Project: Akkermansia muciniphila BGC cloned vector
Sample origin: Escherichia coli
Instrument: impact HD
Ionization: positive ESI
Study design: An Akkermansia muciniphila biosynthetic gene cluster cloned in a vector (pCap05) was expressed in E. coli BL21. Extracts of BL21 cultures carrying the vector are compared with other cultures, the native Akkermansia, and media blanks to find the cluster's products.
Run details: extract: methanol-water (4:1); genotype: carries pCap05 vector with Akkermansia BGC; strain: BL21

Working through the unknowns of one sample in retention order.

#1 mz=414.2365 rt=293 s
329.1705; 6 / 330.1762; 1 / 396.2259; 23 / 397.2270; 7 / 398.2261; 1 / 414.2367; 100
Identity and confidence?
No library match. Tentative formulas, best first: C24H30F2N3O+, score 0.91. The first would be C24H29F2N3O as [M+H]+. Losses from the precursor: H2O to 396.2259.

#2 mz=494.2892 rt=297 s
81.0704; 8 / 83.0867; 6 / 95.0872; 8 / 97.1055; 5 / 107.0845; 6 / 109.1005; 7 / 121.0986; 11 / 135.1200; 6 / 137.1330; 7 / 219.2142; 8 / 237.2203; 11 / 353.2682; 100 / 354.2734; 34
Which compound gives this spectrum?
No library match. No formula scored well. Fragments with one fitting formula: 137.1330 C10H17+, 81.0704 C6H9+.

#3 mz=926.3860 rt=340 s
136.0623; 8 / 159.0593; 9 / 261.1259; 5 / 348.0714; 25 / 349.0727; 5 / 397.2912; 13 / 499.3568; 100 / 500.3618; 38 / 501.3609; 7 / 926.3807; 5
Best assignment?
Likely CCCCCCCCCCCCCCCC(=O)SCCNC(=O)CCNC(=O)C(O)C(C)(C)COP(=O)(O)OP(=O)(O)OCC1OC(n2cnc3c(N)ncnc32)C(O)C1O or a close isomer (C37H65N7O14P2S, [M+H]+).
Peak formulas, by exact mass: 926.3807 C37H66N7O14P2S+ precursor; 159.0593 C6H11N2OS+; 136.0623 C5H6N5+
Chance of each structure for C37H65N7O14P2S [M+H]+: CCCCCCCCCCCCCCCC(=O)SCCNC(=O)CCNC(=O)C(O)C(C)(C)COP(=O)(O)OP(=O)(O)OCC1OC(n2cnc3c(N)ncnc32)C(O)C1O (78%); other (22%)

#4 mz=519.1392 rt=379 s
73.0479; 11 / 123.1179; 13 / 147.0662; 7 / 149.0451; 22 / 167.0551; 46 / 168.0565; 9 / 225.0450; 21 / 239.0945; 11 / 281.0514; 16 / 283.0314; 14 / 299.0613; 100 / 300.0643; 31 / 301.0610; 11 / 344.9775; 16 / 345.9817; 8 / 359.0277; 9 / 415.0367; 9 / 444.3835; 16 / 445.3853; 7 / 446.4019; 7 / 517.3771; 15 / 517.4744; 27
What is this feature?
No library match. No formula scored well. Fragments with one fitting formula: 149.0451 C5H9O5+, 123.1179 C9H15+.

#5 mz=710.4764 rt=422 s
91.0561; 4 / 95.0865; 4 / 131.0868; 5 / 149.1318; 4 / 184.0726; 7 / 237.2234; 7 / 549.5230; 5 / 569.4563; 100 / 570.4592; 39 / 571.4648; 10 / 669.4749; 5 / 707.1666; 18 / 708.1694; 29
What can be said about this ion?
Ion formula C39H69NO8P+; adduct and structure open.

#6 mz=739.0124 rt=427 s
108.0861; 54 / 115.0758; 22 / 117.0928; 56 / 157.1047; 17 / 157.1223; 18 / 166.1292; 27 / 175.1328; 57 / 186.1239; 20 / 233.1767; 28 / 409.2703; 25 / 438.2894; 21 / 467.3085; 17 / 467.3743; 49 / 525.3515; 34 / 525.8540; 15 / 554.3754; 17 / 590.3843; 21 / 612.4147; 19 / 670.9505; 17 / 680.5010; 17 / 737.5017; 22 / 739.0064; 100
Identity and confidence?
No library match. No formula scored well. Losses from the precursor: C5H8 to 670.9505. Fragments with one fitting formula: 115.0758 C6H11O2+.

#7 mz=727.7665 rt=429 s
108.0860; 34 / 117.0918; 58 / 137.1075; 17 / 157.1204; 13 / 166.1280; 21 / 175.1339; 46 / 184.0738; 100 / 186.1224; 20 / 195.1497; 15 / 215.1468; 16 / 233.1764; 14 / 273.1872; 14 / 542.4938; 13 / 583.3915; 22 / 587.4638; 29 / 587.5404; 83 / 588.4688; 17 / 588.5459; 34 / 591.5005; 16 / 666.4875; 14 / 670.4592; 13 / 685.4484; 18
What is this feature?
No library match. No formula scored well. Fragments with one fitting formula: 137.1075 C8H13N2+, 117.0918 C6H13O2+.

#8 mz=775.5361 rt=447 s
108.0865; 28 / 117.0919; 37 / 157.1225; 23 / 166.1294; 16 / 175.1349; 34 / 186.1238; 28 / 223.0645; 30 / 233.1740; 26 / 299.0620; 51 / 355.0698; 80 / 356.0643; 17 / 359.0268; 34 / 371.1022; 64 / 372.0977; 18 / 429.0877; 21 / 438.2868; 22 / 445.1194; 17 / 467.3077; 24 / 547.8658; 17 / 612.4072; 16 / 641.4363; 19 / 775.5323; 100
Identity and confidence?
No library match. No formula scored well. Fragments with one fitting formula: 117.0919 C6H13O2+.

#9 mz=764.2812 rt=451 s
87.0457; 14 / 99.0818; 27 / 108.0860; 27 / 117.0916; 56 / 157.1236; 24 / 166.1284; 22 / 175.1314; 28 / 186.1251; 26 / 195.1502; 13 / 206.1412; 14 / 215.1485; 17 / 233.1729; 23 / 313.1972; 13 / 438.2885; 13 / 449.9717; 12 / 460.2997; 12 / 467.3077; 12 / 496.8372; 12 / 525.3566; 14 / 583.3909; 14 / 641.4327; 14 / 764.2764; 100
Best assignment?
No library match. No formula scored well. Fragments with one fitting formula: 117.0916 C6H13O2+.

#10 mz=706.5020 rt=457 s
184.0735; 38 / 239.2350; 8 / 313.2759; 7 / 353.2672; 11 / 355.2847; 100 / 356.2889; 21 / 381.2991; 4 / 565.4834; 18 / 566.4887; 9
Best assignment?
Best ion formula, uncertain: C37H73NO9P+.
Peak formulas, by exact mass: 565.4834 C35H65O5+; 355.2847 C21H39O4+; 313.2759 C19H37O3+; 184.0735 C5H15NO4P+

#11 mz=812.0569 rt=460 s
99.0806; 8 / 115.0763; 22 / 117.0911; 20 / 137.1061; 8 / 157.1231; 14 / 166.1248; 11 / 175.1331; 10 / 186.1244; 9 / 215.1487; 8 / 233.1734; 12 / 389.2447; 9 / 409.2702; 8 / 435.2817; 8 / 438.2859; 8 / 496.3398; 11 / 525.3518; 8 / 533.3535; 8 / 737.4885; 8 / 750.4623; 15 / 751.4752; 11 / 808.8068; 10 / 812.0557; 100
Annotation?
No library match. No formula scored well. Fragments with one fitting formula: 157.1231 C9H17O2+, 115.0763 C6H11O2+, 99.0806 C6H11O+.

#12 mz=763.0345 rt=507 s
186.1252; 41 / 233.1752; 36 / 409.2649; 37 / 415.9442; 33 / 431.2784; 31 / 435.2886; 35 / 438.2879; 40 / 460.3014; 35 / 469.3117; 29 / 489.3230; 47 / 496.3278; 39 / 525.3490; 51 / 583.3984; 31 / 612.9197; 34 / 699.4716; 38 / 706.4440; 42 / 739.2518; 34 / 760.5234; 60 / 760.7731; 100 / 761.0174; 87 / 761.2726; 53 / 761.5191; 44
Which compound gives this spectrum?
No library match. No formula scored well.

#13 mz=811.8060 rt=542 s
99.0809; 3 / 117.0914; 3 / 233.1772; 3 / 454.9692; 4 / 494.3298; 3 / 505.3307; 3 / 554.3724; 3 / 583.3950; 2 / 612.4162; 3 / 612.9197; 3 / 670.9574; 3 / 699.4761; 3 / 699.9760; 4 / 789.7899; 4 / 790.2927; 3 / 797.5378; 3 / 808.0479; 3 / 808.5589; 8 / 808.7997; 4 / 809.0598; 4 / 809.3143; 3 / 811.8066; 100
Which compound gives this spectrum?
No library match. No formula scored well. Fragments with one fitting formula: 117.0914 C6H13O2+, 99.0809 C6H11O+.
